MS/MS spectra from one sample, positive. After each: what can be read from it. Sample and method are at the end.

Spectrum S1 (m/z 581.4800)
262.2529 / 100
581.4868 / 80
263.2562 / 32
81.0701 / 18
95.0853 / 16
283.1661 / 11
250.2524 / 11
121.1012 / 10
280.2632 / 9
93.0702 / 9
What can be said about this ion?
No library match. No formula scored well. Low-mass fragments fit 95.0853 C7H11+, 93.0702 C7H9+, 81.0701 C6H9+. RT = 449 s

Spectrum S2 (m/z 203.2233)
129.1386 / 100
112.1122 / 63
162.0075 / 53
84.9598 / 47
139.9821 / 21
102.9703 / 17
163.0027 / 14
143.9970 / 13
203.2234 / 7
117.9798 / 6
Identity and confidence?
[M+H]+ of C10H26N4, probably Spermine, NCCCNCCCCNCCCN. Some main peaks are unassigned, so the spectrum may be mixed. RT = 504 s

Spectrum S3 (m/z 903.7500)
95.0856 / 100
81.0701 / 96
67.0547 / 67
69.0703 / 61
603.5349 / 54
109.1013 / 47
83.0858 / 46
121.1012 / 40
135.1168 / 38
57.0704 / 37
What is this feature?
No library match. No formula scored well. Low-mass fragments fit 135.1168 C10H15+, 109.1013 C8H13+, 95.0856 C7H11+, 83.0858 C6H11+, 81.0701 C6H9+, 69.0703 C5H9+, 67.0547 C5H7+, 57.0704 C4H9+. RT = 448 s

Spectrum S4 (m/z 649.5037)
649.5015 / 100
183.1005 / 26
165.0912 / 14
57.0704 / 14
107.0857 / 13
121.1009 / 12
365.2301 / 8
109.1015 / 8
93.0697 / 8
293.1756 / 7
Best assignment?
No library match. No formula scored well. Low-mass fragments fit 109.1015 C8H13+, 107.0857 C8H11+, 93.0697 C7H9+, 57.0704 C4H9+. RT = 451 s

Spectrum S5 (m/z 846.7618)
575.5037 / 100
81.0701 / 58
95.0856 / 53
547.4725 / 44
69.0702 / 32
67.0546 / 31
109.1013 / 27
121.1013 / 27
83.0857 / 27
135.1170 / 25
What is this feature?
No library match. No formula scored well. Low-mass fragments fit 135.1170 C10H15+, 109.1013 C8H13+, 95.0856 C7H11+, 83.0857 C6H11+, 81.0701 C6H9+, 69.0702 C5H9+, 67.0546 C5H7+. RT = 448 s

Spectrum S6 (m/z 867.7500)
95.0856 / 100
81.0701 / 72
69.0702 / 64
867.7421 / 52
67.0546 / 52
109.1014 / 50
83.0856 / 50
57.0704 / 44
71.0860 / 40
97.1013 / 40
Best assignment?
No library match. No formula scored well. Low-mass fragments fit 109.1014 C8H13+, 97.1013 C7H13+, 95.0856 C7H11+, 83.0856 C6H11+, 81.0701 C6H9+, 71.0860 C5H11+, 69.0702 C5H9+, 67.0546 C5H7+, 57.0704 C4H9+. RT = 448 s

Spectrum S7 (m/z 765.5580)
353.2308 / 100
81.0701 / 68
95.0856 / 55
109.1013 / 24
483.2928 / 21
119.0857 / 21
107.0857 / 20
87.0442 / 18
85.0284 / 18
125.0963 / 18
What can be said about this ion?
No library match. No formula scored well. Low-mass fragments fit 119.0857 C9H11+, 109.1013 C8H13+, 107.0857 C8H11+, 95.0856 C7H11+, 87.0442 C4H7O2+, 85.0284 C4H5O2+, 81.0701 C6H9+. RT = 451 s

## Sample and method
Source: Homo sapiens
MS platform: Q Exactive
Extract: ethanol-water (9:1)
Method: C18 positive ESI, Q Exactive
Material: vagina
Clinical group: healthy
Project: Amerindians UrbanizationGradient
